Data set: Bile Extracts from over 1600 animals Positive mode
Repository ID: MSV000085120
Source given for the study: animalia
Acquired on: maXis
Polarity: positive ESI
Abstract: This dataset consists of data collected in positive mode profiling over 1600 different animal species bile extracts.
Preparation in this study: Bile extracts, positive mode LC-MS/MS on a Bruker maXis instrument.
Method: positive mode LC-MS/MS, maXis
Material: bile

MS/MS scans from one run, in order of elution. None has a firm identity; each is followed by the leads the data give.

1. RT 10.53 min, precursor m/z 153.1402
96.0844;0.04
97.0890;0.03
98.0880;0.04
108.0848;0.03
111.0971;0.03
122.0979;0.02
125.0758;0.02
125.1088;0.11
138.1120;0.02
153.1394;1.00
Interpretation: Mass differences fit C2H4 to 125.1088, CH5N to 122.0979.

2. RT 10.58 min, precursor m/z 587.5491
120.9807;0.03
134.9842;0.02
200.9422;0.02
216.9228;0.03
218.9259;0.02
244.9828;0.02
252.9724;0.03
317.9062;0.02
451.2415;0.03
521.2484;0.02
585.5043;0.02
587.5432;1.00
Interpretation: Likely inorganic or metal-containing ion. This scan alone may not settle the call.

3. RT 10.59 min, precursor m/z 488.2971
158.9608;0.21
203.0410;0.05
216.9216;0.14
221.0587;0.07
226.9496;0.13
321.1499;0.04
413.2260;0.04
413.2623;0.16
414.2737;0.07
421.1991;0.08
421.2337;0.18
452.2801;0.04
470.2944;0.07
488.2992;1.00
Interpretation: C26H43NNaO6+; most likely C26H43NO6 as [M+Na]+. No structure assigned.

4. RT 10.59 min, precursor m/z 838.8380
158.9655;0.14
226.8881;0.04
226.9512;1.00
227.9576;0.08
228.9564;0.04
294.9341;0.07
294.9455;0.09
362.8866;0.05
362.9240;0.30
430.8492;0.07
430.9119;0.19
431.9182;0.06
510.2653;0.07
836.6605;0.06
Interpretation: Probably not a sample metabolite as such: salt cluster ion, C12H8O20F6Na11+.

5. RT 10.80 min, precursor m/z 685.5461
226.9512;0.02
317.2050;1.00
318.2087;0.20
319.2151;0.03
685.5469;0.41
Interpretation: Ion formula probably C45H74NaO3+. This scan alone may not settle the call. Much of the strong signal is not assigned to this ion.

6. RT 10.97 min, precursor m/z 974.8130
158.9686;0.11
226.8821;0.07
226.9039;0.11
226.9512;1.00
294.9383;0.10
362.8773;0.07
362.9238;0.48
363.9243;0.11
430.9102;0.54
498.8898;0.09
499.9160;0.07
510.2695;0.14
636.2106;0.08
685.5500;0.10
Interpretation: Ion formula probably C63H108NO6+. This scan alone may not settle the call. Much of the strong signal is not assigned to this ion.

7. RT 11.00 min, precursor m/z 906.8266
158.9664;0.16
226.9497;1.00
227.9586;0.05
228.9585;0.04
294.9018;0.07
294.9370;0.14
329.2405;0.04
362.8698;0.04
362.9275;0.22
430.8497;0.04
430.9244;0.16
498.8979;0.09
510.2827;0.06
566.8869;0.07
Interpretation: Probably not a sample metabolite as such: salt cluster ion, C13H13O26Na14+. This scan alone may not settle the call.

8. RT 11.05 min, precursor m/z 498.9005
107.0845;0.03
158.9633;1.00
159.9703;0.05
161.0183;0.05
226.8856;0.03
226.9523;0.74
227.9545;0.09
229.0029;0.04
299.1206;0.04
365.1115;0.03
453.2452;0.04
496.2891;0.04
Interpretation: Likely inorganic or metal-containing ion.

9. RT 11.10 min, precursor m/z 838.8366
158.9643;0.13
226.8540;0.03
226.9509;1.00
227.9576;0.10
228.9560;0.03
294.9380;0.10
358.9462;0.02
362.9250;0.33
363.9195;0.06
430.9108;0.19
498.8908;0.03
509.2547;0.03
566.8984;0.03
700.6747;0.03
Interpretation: Probably not a sample metabolite as such: salt cluster ion, C12H8O20F6Na11+.

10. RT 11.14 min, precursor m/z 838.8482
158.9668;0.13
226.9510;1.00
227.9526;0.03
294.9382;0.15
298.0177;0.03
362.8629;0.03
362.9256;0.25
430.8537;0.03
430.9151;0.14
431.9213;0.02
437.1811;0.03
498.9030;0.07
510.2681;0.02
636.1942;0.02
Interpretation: Probably not a sample metabolite as such: salt cluster ion, C12H8O20F6Na11+.

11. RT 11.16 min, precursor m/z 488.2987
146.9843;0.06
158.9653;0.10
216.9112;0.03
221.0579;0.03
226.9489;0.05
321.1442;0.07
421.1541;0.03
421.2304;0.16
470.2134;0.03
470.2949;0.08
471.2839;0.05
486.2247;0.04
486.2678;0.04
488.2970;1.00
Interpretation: Ion formula C26H43NNaO6+; adduct and structure open. This scan alone may not settle the call.

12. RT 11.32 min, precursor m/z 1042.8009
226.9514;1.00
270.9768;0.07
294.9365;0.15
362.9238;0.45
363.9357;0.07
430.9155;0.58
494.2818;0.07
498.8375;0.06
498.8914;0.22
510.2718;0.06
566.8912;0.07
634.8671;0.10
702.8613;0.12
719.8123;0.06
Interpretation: Probably not a sample metabolite as such: salt cluster ion, C15H13O28F3Na15+.

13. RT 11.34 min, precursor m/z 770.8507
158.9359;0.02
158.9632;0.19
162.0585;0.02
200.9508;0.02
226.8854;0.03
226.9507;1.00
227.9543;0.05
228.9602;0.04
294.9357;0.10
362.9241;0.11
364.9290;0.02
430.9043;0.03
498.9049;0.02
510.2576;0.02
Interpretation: Probably not a sample metabolite as such: salt cluster ion, C11H7O18F6Na10+.

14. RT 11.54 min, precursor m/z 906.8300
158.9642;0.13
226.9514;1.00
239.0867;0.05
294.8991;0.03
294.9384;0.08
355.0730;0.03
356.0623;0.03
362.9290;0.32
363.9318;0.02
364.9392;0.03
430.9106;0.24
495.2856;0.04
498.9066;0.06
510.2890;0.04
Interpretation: Probably not a sample metabolite as such: salt cluster ion, C13H13O26Na14+.

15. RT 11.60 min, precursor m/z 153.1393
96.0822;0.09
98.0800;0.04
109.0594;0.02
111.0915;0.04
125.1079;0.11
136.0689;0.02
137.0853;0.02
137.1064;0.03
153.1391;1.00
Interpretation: Ion formula probably C9H17N2+. This scan alone may not settle the call.

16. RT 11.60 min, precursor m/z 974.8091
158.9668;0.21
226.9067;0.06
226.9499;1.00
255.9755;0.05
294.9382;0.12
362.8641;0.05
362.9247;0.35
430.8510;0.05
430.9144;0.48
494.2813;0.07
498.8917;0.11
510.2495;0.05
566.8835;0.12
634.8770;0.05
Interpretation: Probably not a sample metabolite as such: salt cluster ion, C14H14O28Na15+.

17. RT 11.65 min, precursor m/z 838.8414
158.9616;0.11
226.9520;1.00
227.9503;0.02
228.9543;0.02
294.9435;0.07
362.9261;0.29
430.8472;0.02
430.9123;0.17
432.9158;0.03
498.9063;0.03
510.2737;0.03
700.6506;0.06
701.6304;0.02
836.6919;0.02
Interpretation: Probably not a sample metabolite as such: salt cluster ion, C12H8O20F6Na11+.

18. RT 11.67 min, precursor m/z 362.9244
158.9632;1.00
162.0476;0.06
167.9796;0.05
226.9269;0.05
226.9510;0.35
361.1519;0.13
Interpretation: Probably not a sample metabolite as such: salt cluster ion, C5HO6F6Na4+.

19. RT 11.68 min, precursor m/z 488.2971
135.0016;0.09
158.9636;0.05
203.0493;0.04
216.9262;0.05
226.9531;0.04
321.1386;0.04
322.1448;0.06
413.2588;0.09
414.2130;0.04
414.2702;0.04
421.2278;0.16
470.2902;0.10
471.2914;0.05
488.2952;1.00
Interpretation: Ion formula probably C26H43NNaO6+.

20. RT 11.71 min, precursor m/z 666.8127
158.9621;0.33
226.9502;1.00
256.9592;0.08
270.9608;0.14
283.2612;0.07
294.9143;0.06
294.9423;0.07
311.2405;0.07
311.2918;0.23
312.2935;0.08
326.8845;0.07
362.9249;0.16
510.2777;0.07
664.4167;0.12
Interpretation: Likely inorganic or metal-containing ion.

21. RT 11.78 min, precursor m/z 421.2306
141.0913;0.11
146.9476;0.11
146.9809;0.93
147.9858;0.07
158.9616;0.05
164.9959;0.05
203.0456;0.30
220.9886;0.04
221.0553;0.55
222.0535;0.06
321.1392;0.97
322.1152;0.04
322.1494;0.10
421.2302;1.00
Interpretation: C18H39NaO7P+; most likely C18H39O7P as [M+Na]+. No structure assigned. Class: Organic phosphoric acids and derivatives.
Possible structures for C18H39O7P [M+Na]+ (probability): Tri(butoxyethyl)phosphate, CCCCOCCOP(=O)(OCCOCCCC)OCCOCCCC 0.17; something else 0.83
Fragment ions: 421.2302 = precursor; 164.9959 = C4H6O5P+; 146.9809 = C2H5NaO4P+; 141.0913 = C8H13O2+

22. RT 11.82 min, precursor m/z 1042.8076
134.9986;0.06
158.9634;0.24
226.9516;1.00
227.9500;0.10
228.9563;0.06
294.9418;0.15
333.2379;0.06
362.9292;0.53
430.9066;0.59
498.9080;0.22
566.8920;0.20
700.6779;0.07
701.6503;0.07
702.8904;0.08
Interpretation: Probably not a sample metabolite as such: salt cluster ion, C15H11O26F6Na14+.

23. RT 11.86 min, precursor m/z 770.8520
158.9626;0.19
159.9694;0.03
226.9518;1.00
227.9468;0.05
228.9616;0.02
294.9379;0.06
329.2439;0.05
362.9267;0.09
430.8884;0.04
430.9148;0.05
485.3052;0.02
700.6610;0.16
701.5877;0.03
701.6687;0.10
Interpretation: Probably not a sample metabolite as such: salt cluster ion, C11H7O18F6Na10+.

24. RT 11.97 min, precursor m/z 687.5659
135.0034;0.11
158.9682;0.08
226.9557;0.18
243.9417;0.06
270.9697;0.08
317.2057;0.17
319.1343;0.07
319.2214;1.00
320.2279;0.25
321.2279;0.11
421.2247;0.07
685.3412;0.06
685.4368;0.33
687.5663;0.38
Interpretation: Probably CE 18:2;O, C45H76O3, as [M+Na]+. This scan alone may not settle the call.
Fragment ions: 687.5663 = precursor; 319.2214 = C18H32NaO3+; 317.2057 = C18H30NaO3+

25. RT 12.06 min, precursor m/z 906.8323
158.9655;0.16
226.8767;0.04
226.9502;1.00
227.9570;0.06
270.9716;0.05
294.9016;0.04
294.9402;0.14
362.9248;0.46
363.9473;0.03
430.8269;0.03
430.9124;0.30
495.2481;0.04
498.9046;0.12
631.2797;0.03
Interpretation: Probably not a sample metabolite as such: salt cluster ion, C13H9O22F6Na12+. This scan alone may not settle the call.

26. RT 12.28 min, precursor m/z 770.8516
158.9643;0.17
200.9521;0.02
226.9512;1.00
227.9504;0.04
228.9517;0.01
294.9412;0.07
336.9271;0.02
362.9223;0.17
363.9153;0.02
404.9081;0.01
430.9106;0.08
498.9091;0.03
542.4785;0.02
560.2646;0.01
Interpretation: Probably not a sample metabolite as such: salt cluster ion, C11H7O18F6Na10+. This scan alone may not settle the call.

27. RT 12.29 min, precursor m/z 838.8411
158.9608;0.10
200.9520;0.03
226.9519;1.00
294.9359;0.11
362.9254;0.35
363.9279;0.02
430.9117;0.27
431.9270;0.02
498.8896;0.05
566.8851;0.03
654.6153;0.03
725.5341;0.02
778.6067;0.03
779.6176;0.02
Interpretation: Probably not a sample metabolite as such: salt cluster ion, C12H8O20F6Na11+.

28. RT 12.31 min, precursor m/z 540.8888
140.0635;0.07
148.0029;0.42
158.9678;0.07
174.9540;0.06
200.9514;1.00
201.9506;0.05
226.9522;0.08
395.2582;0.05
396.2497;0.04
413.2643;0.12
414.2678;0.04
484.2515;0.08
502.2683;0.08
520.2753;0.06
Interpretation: Likely inorganic or metal-containing ion. This scan alone may not settle the call.

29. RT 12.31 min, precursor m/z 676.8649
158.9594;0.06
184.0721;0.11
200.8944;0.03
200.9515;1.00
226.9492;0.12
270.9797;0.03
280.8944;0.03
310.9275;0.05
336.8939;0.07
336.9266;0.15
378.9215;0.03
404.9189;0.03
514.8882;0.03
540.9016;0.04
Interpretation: Likely inorganic or metal-containing ion.
